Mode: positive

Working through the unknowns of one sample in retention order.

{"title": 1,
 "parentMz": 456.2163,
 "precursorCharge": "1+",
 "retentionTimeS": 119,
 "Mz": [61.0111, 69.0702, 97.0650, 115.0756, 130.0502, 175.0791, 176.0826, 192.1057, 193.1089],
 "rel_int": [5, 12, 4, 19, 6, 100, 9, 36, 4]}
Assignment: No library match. Formula candidates: C21H34N3O6S+ (score 0.37, explains 82%). Fragments with one fitting formula: 130.0502 C5H8NO3+, 115.0756 C6H11O2+, 69.0702 C5H9+.

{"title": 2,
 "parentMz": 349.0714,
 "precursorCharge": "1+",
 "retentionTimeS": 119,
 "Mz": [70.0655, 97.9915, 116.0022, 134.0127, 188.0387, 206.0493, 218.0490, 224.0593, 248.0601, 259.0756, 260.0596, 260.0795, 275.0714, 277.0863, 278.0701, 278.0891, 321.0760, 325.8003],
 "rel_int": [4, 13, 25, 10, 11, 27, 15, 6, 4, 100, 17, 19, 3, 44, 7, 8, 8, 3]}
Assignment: Likely calcium adduct ion: CaC14H17N2O6+. Estimated probability 0.61.

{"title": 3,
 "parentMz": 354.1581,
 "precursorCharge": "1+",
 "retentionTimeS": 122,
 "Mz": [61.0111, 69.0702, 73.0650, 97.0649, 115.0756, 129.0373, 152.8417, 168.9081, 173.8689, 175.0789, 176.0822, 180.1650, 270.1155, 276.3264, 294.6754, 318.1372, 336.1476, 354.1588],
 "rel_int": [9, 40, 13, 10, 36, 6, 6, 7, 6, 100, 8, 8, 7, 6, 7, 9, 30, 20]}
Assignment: C14H28NO7S+; most likely C14H27NO7S as [M+H]+. No structure assigned. Estimated probability 0.71.
Peak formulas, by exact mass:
  354.1588: C14H28NO7S+ (precursor)
  336.1476: C14H26NO6S+ loss of H2O
  318.1372: C14H24NO5S+ loss of 2 H2O
  270.1155: C13H20NO3S+ loss of CH8O4
  175.0789: C8H15O2S+
  129.0373: C6H9OS+
  115.0756: C6H11O2+
  97.0649: C6H9O+
  73.0650: C4H9O+
  69.0702: C5H9+
  61.0111: C2H5S+

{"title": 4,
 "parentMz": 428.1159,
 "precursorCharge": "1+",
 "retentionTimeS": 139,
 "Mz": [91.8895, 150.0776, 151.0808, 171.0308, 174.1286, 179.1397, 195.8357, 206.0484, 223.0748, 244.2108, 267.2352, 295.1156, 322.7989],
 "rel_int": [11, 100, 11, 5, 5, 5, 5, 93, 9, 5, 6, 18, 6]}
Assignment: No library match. No confident formula. Fragments with one fitting formula: 174.1286 C12H16N+, 150.0776 C6H8N5+.

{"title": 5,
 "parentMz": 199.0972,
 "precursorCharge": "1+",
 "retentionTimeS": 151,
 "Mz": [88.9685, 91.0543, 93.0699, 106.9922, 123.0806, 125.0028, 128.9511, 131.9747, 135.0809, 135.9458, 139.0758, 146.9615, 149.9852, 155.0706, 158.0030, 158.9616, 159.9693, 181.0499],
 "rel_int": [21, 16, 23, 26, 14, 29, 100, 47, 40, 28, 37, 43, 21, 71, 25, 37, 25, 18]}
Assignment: Ion formula probably C10H15O4+. This spectrum alone may not be enough to confirm it. Much of the strong signal is not assigned to this ion.

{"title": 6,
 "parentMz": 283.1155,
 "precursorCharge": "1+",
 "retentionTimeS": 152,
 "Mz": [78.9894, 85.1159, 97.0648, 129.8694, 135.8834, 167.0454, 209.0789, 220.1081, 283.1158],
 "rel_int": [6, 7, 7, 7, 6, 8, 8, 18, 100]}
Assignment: C12H20NaO6+; most likely C12H20O6 as [M+Na]+. No structure assigned. Estimated probability 0.71.
Chance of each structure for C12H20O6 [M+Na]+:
  1,2,3-tripropanoylglycerol, CCC(=O)OCC(COC(=O)CC)OC(=O)CC 46%
  something else 54%
Peak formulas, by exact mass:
  283.1158: C12H20NaO6+ (precursor)
  209.0789: C9H14NaO4+ loss of C3H6O2
  97.0648: C6H9O+

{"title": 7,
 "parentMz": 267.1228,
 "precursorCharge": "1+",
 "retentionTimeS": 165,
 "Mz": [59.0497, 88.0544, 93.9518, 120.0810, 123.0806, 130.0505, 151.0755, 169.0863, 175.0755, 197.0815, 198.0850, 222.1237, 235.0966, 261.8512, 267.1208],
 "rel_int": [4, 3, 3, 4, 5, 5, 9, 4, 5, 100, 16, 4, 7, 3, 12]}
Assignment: [M+H]+ of C14H18O5; best candidate, uncertain: COC1=C(OC)C(=O)C(CCC(C)C=O)=C(C)C1=O. Estimated probability 0.60.
Chance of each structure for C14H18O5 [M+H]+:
  COC1=C(OC)C(=O)C(CCC(C)C=O)=C(C)C1=O 60%
  something else 40%
Peak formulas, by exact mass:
  267.1208: C14H19O5+ (precursor)
  235.0966: C13H15O4+ loss of CH4O
  197.0815: C10H13O4+ loss of C4H6O
  175.0755: C11H11O2+ loss of C3H8O3
  169.0863: C9H13O3+ loss of C5H6O2
  151.0755: C9H11O2+
  123.0806: C8H11O+

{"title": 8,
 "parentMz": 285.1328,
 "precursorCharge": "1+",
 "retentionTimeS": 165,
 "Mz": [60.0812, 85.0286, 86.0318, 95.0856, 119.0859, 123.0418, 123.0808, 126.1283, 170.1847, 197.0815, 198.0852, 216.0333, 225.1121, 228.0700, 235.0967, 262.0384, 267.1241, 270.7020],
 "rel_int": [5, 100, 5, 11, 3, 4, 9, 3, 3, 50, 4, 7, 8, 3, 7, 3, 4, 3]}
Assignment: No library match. Formula candidates: C14H21O6+ (score 0.74, explains 59%). Top candidate: [M+H]+ of C14H20O6. Under C14H21O6+: peaks explained: 267.1241 C14H19O5+, 235.0967 C13H15O4+, 225.1121 C12H17O4+, 197.0815 C10H13O4+, 123.0808 C8H11O+, 95.0856 C7H11+, 85.0286 C4H5O2+.

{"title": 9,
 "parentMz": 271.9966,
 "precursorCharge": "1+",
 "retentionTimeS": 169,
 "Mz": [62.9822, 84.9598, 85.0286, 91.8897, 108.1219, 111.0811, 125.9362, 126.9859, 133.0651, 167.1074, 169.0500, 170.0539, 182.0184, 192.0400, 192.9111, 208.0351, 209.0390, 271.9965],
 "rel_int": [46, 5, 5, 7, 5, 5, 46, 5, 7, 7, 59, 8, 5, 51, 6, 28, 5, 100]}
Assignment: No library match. No confident formula. Neutral losses: SO3 to 192.0400. Fragments with one fitting formula: 85.0286 C4H5O2+.

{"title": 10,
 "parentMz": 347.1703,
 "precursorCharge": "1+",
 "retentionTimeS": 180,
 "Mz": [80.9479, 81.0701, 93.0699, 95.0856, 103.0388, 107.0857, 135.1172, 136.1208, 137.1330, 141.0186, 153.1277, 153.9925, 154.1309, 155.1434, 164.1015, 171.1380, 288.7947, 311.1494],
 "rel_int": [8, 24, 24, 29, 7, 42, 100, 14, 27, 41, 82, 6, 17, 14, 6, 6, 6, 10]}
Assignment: C16H27O8+; most likely C16H26O8 as [M+H]+. No structure assigned. Estimated probability 0.82.
Peak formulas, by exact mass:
  311.1494: C16H23O6+ loss of 2 H2O
  171.1380: C10H19O2+
  155.1434: C10H19O+
  153.1277: C10H17O+
  141.0186: C6H5O4+
  137.1330: C10H17+
  135.1172: C10H15+
  107.0857: C8H11+
  103.0388: C4H7O3+
  95.0856: C7H11+
  93.0699: C7H9+
  81.0701: C6H9+

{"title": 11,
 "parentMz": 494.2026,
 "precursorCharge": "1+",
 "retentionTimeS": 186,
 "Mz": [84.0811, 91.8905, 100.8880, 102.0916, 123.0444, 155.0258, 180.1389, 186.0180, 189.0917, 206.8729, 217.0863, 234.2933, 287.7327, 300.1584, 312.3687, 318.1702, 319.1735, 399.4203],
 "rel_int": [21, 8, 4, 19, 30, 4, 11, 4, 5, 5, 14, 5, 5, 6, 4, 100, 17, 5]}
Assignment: C24H32NO10+; most likely C24H31NO10 as [M+H]+. No structure assigned. Estimated probability 0.77.
Peak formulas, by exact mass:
  318.1702: C18H24NO4+
  217.0863: C13H13O3+
  189.0917: C12H13O2+
  180.1389: C11H18NO+
  123.0444: C7H7O2+
  102.0916: C5H12NO+
  84.0811: C5H10N+

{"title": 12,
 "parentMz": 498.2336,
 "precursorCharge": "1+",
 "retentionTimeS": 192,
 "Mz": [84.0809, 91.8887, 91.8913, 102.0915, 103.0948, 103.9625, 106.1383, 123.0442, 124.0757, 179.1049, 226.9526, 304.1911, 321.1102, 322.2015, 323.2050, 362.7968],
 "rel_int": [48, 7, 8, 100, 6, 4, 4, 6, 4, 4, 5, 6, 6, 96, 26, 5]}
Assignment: C24H36NO10+; most likely C24H35NO10 as [M+H]+. No structure assigned. Estimated probability 0.72.
Peak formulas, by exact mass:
  322.2015: C18H28NO4+
  304.1911: C18H26NO3+
  123.0442: C7H7O2+
  102.0915: C5H12NO+
  84.0809: C5H10N+

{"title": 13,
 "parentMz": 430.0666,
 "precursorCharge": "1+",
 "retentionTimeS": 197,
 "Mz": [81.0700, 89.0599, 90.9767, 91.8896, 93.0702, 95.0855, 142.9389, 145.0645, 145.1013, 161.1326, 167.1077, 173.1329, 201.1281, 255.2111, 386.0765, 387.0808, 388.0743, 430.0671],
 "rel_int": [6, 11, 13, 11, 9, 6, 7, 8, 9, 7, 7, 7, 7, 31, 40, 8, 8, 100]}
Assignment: [M+Na]+ of C19H18ClNO7; best candidate, uncertain: CCOC(=O)c1c(COCC(=O)O)nc(C)c(C(=O)O)c1-c1ccccc1Cl. Class: Benzene and substituted derivatives. This ion alone may not settle the call. Estimated probability 0.64.
Peak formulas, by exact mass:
  430.0671: C19H18ClNNaO7+ (precursor)
  386.0765: C18H18ClNNaO5+ loss of CO2
  201.1281: C14H17O+
  173.1329: C13H17+
  167.1077: C10H15O2+
  145.1013: C11H13+
  145.0645: C10H9O+
  142.9389: CClO6+
  95.0855: C7H11+
  93.0702: C7H9+
  89.0599: C4H9O2+
  81.0700: C6H9+

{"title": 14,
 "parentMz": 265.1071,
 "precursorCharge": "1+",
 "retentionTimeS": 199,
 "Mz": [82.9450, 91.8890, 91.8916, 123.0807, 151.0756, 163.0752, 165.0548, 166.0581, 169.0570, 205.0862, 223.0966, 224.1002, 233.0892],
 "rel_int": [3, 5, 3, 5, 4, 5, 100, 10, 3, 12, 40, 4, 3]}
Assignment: C14H17O5+; most likely C14H16O5 as [M+H]+. No structure assigned. Estimated probability 0.74.
Peak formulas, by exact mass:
  223.0966: C12H15O4+ loss of C2H2O
  205.0862: C12H13O3+ loss of C2H4O2
  165.0548: C9H9O3+
  163.0752: C10H11O2+
  151.0756: C9H11O2+
  123.0807: C8H11O+

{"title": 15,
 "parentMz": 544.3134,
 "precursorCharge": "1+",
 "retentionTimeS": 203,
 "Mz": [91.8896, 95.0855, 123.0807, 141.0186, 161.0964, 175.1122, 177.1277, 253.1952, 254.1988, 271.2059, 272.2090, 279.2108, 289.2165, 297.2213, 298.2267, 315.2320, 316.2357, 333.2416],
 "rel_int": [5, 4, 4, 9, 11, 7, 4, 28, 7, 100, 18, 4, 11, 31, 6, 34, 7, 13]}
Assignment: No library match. No confident formula. Fragments with one fitting formula: 141.0186 C6H5O4+.

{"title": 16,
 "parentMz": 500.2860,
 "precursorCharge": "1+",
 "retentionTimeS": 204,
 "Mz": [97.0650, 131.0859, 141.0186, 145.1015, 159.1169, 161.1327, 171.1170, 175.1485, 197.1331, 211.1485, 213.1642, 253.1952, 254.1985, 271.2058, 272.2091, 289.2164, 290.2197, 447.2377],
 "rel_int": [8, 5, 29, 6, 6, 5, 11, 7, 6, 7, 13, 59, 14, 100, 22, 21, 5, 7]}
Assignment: Tentatively 11-beta-hydroxyandrosterone-3-glucuronide, CC12CC(O)C3C(CCC4CC(OC5OC(C(=O)O)C(O)C(O)C5O)CCC43C)C1CCC2=O or a related isomer (C25H38O9, [M+NH4]+). Class: Steroids and steroid derivatives. Estimated probability 0.51.
Chance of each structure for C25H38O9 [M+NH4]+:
  11-beta-hydroxyandrosterone-3-glucuronide, CC12CC(O)C3C(CCC4CC(OC5OC(C(=O)O)C(O)C(O)C5O)CCC43C)C1CCC2=O 41%
  CC12CCC3C(CCC4CC(OC5OC(C(=O)O)C(O)C(O)C5O)CC(O)C43C)C1CCC2=O 7%
  something else 52%
Peak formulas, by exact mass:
  447.2377: C25H35O7+ loss of 2 H2O + NH3
  289.2164: C19H29O2+
  271.2058: C19H27O+
  253.1952: C19H25+
  213.1642: C16H21+
  211.1485: C16H19+
  197.1331: C15H17+
  175.1485: C13H19+
  171.1170: C13H15+
  161.1327: C12H17+
  159.1169: C12H15+
  145.1015: C11H13+
  141.0186: C6H5O4+
  131.0859: C10H11+
  97.0650: C6H9O+

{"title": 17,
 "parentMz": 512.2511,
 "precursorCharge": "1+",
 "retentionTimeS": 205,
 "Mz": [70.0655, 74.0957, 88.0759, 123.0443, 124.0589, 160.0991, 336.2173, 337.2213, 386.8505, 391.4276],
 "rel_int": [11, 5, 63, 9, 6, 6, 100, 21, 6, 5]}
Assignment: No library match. No confident formula. Fragments with one fitting formula: 123.0443 C7H7O2+, 88.0759 C4H10NO+, 70.0655 C4H8N+.

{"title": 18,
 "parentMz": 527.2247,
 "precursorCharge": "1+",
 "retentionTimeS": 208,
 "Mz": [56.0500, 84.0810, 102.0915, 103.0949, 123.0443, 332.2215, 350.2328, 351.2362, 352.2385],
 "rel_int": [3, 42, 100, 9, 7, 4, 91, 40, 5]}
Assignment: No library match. No confident formula. Fragments with one fitting formula: 123.0443 C7H7O2+, 102.0915 C5H12NO+, 84.0810 C5H10N+. Possible markers: 84.0810 (lysine or pipecolate immonium).

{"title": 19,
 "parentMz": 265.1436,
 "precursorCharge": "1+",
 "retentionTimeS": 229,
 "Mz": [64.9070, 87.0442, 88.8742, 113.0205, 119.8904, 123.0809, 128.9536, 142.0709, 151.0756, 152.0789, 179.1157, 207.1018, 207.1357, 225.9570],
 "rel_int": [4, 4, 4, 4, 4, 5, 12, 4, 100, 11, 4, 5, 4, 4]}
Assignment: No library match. Formula candidates: C15H21O4+ (score 0.37, explains 42%).

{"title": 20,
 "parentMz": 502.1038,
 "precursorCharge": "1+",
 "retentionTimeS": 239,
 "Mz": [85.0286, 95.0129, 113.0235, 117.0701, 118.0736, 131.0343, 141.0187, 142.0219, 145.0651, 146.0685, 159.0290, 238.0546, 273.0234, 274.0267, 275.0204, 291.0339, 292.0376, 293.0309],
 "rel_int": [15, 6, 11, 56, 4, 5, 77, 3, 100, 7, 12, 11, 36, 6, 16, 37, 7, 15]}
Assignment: C22H26Cl2NO8+; most likely C22H22Cl2O8 as [M+NH4]+. No structure assigned. Estimated probability 0.89.
Peak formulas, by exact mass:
  293.0309: C10H12ClNO7+•
  291.0339: C16H13Cl2O+
  275.0204: C10H10ClNO6+•
  273.0234: C16H11Cl2+
  238.0546: C16H11Cl+•
  159.0290: C6H7O5+
  145.0651: C10H9O+
  141.0187: C6H5O4+
  131.0343: C5H7O4+
  117.0701: C9H9+
  113.0235: C5H5O3+
  95.0129: C5H3O2+
  85.0286: C4H5O2+

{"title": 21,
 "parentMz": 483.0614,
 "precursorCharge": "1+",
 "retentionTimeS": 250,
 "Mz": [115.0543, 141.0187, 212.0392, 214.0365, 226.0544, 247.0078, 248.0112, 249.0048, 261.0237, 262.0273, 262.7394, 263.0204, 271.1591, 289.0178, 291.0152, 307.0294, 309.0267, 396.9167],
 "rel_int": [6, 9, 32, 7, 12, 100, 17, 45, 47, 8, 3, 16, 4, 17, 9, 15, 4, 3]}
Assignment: Ion formula probably C22H21Cl2O8+. This ion alone may not settle the call. Estimated probability 0.59.
Peak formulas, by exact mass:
  307.0294: C16H13Cl2O2+
  289.0178: C16H11Cl2O+
  261.0237: C15H11Cl2+
  247.0078: C14H9Cl2+
  226.0544: C15H11Cl+•
  212.0392: C14H9Cl+•
  141.0187: C6H5O4+
  115.0543: C9H7+
